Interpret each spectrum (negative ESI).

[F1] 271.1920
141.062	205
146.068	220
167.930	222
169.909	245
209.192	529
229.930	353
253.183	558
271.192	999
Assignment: Tentatively the lipid FA 15:1;O2 (C15H28O4, [M-H]-). The spectrum may be mixed. RT 11.9 min. Collision energy 40.

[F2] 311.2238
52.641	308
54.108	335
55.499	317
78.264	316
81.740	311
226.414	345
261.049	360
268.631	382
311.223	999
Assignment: Tentative composition C18H31O4-. A better scan would help confirm this. Much of the strong signal is not assigned to this ion. RT 11.9 min. Collision energy 40.

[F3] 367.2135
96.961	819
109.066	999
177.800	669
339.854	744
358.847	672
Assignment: Tentative composition C20H31O6-. Much of the strong signal is not assigned to this ion. RT 11.9 min. Collision energy 40.

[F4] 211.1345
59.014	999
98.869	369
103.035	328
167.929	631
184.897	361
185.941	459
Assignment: C12H19O3-; most likely C12H20O3 as [M-H]-. No structure assigned. Much of the strong signal is not assigned to this ion. RT 12.0 min. Collision energy 40.

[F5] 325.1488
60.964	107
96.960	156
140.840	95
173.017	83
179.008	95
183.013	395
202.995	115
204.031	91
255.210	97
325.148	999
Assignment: Candidate ion formulas, none certain: C17H25O4S-, score 0.10. RT 12.0 min. Collision energy 40.

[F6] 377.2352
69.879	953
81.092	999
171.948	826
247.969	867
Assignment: Tentative composition C22H33O5-. A better scan would help confirm this. Much of the strong signal is not assigned to this ion. RT 12.1 min. Collision energy 40.

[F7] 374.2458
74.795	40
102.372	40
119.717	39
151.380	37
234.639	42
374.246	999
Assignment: Tentative composition C21H32N3O3-. A better scan would help confirm this. RT 12.1 min. Collision energy 40.

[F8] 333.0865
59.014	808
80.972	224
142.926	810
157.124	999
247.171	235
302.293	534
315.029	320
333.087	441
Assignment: Unassigned. RT 12.1 min. Collision energy 40.

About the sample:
Source: Mus musculus
Acquired on: Thermo Q Exactive HF hybrid Orbitrap
Material: anterior cingulate cortex
Genotype: Shank3b knockout
Sample metadata: chromatography: Reversed phase; Thermo Hypersil GOLD aQ (100 x 2.1mm,1.9um); sample source: Anterior Cingulate Cortex; treatment: KO
Study: Metabolic analysis of Anterior Cingulate Cortex in two Autism Spectrum Disorder mouse models
